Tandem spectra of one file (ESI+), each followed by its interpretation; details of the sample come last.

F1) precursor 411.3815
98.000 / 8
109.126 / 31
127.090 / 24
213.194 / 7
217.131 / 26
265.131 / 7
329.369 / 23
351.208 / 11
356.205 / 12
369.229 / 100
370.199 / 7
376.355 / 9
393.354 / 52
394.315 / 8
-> Tentative composition C26H51O3+. A better scan would help confirm this. Some main peaks are unassigned, so the spectrum may be mixed. Eluted at 37.0 min.

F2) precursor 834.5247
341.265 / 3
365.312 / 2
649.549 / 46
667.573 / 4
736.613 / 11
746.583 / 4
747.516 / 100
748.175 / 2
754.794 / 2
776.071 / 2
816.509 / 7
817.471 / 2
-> Tentative composition C46H77NO10P+. Eluted at 37.3 min.

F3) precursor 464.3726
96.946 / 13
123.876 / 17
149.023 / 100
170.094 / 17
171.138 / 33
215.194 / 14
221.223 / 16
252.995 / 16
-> C28H50NO4+; most likely C28H46O4 as [M+NH4]+. No structure assigned. Class: Benzene and substituted derivatives. Eluted at 37.3 min.
Candidates for C28H46O4 [M+NH4]+, with the chance of each: 30% Didecyl phthalate, CCCCCCCCCCOC(=O)c1ccccc1C(=O)OCCCCCCCCCC | 70% not listed
Peak assignments: m/z 171.138 C10H19O2+ | m/z 149.023 C8H5O3+

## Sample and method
Source: Mus musculus
MS platform: LTQ Orbitrap Velos
Method: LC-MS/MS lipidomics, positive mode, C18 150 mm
Extract: MPLEx chloroform/methanol, lipid phase
Material: brain cortex
Time: 4 days
Strain: C57BL/6J
Treatment: West Nile virus E218A mutant
Project: Mouse cortex lipidome response to West Nile Virus
Repository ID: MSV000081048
